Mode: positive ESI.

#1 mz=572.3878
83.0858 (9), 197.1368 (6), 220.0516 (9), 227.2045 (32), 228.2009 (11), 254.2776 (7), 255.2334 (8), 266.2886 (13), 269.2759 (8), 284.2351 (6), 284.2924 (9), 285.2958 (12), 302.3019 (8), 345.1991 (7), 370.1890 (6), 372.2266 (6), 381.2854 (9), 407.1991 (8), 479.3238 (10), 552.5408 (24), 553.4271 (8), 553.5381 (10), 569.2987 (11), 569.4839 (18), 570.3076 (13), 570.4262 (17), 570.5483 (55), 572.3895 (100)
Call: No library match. Formula: undetermined. Small ions: 83.0858 C6H11+. RT 9.6 min.

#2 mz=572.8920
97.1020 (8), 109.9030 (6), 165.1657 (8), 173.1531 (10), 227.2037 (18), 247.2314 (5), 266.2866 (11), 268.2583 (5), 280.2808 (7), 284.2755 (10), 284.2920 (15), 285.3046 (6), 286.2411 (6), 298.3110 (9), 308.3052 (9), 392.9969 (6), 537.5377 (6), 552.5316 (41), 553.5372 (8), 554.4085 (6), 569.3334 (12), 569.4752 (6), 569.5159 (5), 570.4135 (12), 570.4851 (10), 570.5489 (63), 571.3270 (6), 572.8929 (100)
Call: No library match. Formula: undetermined. RT 9.6 min.

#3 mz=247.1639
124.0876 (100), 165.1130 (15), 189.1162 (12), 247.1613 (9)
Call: Ion formula probably C11H23N2O4+. A better scan would help confirm this. RT 9.6 min.

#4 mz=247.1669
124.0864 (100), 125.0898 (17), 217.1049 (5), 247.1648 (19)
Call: Composition C12H19N6+; not identified further. A better scan would help confirm this. RT 9.6 min.

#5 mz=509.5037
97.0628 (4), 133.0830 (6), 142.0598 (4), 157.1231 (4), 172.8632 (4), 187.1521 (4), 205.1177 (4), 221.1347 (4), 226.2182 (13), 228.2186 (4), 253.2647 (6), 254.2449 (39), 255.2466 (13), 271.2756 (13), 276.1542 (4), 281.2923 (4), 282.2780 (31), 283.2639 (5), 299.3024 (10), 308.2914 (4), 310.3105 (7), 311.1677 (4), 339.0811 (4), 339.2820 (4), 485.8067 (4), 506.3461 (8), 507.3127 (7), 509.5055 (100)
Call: Ion formula probably C32H65N2O2+. A better scan would help confirm this. RT 9.7 min.

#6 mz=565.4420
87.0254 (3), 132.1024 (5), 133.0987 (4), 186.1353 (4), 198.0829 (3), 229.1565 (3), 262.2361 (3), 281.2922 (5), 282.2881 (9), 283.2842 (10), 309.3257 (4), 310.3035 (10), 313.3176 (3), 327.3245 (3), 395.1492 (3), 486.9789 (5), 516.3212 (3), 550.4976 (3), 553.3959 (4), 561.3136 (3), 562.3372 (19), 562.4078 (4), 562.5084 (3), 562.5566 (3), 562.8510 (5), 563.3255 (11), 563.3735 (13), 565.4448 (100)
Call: Ion formula probably C32H62NaO6+. This ion alone may not settle the call. RT 9.8 min.

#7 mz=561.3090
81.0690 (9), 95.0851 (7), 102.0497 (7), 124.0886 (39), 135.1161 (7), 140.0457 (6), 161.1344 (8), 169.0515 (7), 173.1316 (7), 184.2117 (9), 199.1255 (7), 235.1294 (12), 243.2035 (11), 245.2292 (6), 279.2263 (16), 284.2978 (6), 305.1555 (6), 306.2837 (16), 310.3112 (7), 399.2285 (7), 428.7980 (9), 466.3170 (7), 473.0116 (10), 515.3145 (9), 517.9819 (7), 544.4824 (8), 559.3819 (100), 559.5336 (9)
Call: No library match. Formula: undetermined. Small ions: 173.1316 C13H17+, 95.0851 C7H11+, 81.0690 C6H9+. RT 9.8 min.

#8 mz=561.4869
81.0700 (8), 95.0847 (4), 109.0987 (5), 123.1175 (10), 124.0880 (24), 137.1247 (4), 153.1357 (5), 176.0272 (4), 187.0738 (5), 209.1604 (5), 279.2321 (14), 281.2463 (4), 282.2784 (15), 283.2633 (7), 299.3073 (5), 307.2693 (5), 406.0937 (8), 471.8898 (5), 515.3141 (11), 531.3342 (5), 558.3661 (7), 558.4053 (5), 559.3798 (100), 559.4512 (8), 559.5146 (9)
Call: Composition C36H65O4+; not identified further. A better scan would help confirm this. RT 9.8 min.

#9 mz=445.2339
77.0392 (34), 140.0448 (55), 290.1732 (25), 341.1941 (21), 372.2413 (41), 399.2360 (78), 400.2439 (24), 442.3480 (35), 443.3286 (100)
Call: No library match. Formula: undetermined. Small ions: 140.0448 C5H6N3O2+, 77.0392 C6H5+. RT 9.9 min.

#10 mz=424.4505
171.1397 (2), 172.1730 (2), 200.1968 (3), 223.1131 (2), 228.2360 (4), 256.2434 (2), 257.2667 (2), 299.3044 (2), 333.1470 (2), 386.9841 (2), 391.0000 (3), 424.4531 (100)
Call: Composition C28H58NO+; not identified further. A better scan would help confirm this. RT 9.9 min.

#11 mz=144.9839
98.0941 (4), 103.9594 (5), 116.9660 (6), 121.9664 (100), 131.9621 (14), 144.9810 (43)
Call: Ion formula probably C5H2N2NaS+. A better scan would help confirm this. Some main peaks are unassigned, so the spectrum may be mixed. RT 10.0 min.

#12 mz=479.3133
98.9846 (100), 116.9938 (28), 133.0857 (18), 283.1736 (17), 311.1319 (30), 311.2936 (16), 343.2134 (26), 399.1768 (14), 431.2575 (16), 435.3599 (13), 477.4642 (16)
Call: Ion formula probably C24H48O7P+. RT 10.1 min.
Ranked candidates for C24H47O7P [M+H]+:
- bis(2-ethylhexyl) 2-diethoxyphosphorylbutanedioate, CCCCC(CC)COC(=O)CC(C(=O)OCC(CC)CCCC)P(=O)(OCC)OCC, p=0.11
- none of these, p=0.89

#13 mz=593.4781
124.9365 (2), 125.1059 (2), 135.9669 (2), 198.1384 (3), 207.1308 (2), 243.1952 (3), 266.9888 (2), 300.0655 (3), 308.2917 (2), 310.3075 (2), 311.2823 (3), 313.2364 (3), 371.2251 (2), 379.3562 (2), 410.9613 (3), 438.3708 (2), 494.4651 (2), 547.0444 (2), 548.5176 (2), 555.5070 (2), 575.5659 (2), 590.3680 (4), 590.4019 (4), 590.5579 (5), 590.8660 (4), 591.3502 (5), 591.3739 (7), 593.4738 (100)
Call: Ion formula probably C36H65O6+. A better scan would help confirm this. RT 10.3 min.

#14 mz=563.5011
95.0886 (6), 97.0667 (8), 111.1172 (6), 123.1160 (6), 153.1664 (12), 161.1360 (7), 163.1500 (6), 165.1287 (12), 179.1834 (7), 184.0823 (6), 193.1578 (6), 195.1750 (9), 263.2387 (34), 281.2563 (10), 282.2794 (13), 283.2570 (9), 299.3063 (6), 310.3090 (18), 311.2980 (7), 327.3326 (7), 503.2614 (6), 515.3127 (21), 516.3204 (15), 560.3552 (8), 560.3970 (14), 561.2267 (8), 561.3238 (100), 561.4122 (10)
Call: Ion formula probably C36H67O4+. A better scan would help confirm this. Some main peaks are unassigned, so the spectrum may be mixed. RT 10.3 min.

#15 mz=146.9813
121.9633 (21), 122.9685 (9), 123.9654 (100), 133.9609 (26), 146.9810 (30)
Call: Reads as inorganic or metal-containing ion. RT 10.3 min.

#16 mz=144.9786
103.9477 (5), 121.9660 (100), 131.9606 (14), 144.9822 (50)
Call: Reads as inorganic or metal-containing ion. RT 10.4 min.

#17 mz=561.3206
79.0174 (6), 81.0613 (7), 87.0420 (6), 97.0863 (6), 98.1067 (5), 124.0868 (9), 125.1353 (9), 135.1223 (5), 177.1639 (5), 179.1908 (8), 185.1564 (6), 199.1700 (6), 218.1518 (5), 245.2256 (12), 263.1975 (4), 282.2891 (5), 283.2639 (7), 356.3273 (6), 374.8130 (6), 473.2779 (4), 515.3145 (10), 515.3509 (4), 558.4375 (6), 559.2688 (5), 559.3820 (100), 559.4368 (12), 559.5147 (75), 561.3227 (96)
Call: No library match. Formula: undetermined. Losses from the precursor: CH2O2 to 515.3145. Small ions: 79.0174 C5H3O+. RT 10.4 min.

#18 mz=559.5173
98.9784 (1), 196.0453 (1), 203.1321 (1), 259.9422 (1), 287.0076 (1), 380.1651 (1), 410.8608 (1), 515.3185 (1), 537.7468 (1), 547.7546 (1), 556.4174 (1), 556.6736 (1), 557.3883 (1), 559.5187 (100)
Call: Ion formula probably C34H68N2NaO2+. This ion alone may not settle the call. RT 10.4 min.

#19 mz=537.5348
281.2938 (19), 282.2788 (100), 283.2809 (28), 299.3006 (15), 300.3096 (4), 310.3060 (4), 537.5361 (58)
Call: Ion C34H69N2O2+, likely [M+H]+ of C34H68N2O2; structure open. A better scan would help confirm this. RT 10.4 min.
Ranked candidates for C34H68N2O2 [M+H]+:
- N-[2-(hexadecanoylamino)ethyl]hexadecanamide, CCCCCCCCCCCCCCCC(=O)NCCNC(=O)CCCCCCCCCCCCCCC, p=0.45
- none of these, p=0.55

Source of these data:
Source: Homo sapiens
Acquired on: maXis
Study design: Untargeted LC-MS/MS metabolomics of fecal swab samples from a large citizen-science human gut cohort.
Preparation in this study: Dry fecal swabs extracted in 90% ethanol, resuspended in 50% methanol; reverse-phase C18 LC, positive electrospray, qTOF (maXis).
Material: feces
Extract: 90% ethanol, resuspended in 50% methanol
Project: AmericanGut3K dataset
